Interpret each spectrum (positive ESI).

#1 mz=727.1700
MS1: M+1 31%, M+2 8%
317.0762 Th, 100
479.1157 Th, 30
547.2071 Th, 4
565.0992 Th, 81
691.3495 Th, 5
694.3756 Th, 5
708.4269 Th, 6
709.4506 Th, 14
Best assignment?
Candidate ion formulas, none certain: C25H36N4O19P+ 0.09. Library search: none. RT 39.3 min. CE 35.

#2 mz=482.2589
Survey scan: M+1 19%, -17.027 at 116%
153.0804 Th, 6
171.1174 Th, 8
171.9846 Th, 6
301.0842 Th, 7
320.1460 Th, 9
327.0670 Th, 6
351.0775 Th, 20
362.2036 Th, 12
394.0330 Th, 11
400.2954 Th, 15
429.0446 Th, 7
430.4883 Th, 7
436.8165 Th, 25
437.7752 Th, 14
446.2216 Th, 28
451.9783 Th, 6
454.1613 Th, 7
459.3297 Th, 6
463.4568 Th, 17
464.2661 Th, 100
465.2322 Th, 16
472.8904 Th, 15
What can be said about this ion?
Mass differences fit NH3 to 465.2322. Small ions: 171.1174 C13H15+. No confident formula. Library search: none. RT 41.6 min. CE 35.

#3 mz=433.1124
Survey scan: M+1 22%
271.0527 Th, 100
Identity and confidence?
Tentative composition C21H21O10+. This scan alone may not settle the call. Much of the strong signal is not assigned to this ion. RT 44.6 min. CE 35.

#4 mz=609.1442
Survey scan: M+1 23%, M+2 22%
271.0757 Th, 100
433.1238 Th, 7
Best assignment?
Likely formula C27H28O16 ([M+H]+, ion C27H29O16+). Likely class: Flavonoids. This scan alone may not settle the call. RT 42.2 min. CE 35.
Possible structures for C27H28O16 [M+H]+ (probability): O=C(O)C1OC(Oc2cc(O)c3c(=O)cc(-c4ccc(OC5OC(CO)C(O)C(O)C5O)cc4)oc3c2)C(O)C(O)C1O (in silico) 9%; O=C(O)C1OC(Oc2ccc(-c3cc(=O)c4c(O)cc(OC5OC(CO)C(O)C(O)C5O)cc4o3)cc2)C(O)C(O)C1O (in silico) 5%; something else 86%
Peak formulas, by exact mass: 271.0757 C19H11O2+

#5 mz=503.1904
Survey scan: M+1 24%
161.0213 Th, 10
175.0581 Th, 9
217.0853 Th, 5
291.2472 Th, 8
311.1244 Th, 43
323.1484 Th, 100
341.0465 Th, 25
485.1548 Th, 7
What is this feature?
No confident formula. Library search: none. RT 42.9 min. CE 35.

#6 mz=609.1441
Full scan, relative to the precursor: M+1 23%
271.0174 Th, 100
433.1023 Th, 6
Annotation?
Tentative composition C27H29O16+. This scan alone may not settle the call. Much of the strong signal is not assigned to this ion. RT 42.1 min. CE 35.

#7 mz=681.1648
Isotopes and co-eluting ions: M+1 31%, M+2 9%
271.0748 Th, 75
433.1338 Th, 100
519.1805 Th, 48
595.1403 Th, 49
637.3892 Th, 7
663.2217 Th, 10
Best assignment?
Candidate ion formulas, none certain: C41H30O8P+ 0.30. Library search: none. RT 41.4 min. CE 35.

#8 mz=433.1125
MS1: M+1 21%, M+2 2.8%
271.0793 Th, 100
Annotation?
Tentative composition C21H21O10+. This scan alone may not settle the call. RT 44.6 min. CE 35.

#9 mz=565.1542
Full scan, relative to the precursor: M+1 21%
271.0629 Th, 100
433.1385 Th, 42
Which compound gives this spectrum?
Tentative composition C26H29O14+. This scan alone may not settle the call. Much of the strong signal is not assigned to this ion. RT 45.3 min. CE 35.

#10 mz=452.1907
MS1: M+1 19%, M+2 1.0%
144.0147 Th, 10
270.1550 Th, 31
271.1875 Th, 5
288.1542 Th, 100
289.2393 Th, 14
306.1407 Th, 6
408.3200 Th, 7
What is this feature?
No confident formula. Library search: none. RT 39.8 min. CE 35.

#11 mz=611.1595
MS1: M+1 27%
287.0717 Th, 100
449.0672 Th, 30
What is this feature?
Tentative composition C27H31O16+. This scan alone may not settle the call. RT 41.4 min. CE 35.
Peak formulas, by exact mass: 287.0717 C19H11O3+

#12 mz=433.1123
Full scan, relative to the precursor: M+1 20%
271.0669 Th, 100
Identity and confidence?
Tentative composition C21H21O10+. RT 44.7 min. CE 35.

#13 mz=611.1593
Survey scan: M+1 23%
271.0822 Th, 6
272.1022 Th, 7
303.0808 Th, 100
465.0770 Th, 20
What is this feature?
Tentative composition C27H31O16+. RT 42.2 min. CE 35.
Peak formulas, by exact mass: 271.0822 C12H15O7+

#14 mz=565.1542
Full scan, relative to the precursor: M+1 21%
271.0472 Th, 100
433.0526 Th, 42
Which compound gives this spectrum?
Tentative composition C26H29O14+. This scan alone may not settle the call. RT 45.3 min. CE 35.

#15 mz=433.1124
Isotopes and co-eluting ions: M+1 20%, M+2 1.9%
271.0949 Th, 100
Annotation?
Tentative composition C21H21O10+. This scan alone may not settle the call. RT 44.7 min. CE 35.

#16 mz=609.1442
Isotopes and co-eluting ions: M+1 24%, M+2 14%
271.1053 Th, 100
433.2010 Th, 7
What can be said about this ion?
Composition C27H29O16+; not identified further. This scan alone may not settle the call. Much of the strong signal is not assigned to this ion. RT 42.1 min. CE 35.

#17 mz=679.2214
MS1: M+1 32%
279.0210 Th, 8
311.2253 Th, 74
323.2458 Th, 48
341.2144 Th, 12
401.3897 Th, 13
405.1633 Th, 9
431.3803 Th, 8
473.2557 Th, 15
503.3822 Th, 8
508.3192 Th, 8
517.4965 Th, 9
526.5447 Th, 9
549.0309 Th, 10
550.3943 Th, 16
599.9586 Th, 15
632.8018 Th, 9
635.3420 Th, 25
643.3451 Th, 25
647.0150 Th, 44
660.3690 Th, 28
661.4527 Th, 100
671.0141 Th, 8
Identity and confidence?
Tentative composition C30H40NaO16+. This scan alone may not settle the call. Much of the strong signal is not assigned to this ion. RT 39.4 min. CE 35.

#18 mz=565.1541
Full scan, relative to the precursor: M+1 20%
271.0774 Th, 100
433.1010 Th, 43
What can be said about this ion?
Tentative composition C26H29O14+. This scan alone may not settle the call. RT 45.3 min. CE 35.

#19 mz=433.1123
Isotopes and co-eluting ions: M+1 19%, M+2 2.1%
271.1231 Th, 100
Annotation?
Tentative composition C21H21O10+. This scan alone may not settle the call. Much of the strong signal is not assigned to this ion. RT 44.7 min. CE 35.

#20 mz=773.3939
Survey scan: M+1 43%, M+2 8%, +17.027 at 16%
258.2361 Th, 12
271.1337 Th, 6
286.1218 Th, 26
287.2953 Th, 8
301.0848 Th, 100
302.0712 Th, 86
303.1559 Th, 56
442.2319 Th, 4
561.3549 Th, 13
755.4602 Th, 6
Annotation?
Tentative composition C38H61O16+. This scan alone may not settle the call. RT 38.9 min. CE 35.

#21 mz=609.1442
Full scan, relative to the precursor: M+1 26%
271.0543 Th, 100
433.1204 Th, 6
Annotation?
Likely formula C27H28O16 ([M+H]+, ion C27H29O16+). Likely class: Flavonoids. This scan alone may not settle the call. RT 42.1 min. CE 35.
Possible structures for C27H28O16 [M+H]+ (probability): O=C(O)C1OC(Oc2cc(O)c3c(=O)cc(-c4ccc(OC5OC(CO)C(O)C(O)C5O)cc4)oc3c2)C(O)C(O)C1O (in silico) 9%; O=C(O)C1OC(Oc2ccc(-c3cc(=O)c4c(O)cc(OC5OC(CO)C(O)C(O)C5O)cc4o3)cc2)C(O)C(O)C1O (in silico) 5%; something else 86%

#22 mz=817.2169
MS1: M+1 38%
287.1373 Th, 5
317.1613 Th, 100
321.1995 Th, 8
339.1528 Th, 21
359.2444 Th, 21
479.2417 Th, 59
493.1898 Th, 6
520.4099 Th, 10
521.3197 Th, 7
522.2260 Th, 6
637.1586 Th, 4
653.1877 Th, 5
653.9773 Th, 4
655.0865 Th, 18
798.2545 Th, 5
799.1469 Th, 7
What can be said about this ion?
Tentative composition C38H41O20+. This scan alone may not settle the call. RT 44.7 min. CE 35.

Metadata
Listed for the study as a whole: Petroselinum crispum, blank sample
Mass spectrometer: LTQ-FT (Thermo Fisher Scientific)
This injection: organism: Petroselinum crispum; tissue: shoot; treatment: cultivation shelf grown, 34S labeled; cultivar: Paramount
Project: LC-MS analysis of parsley
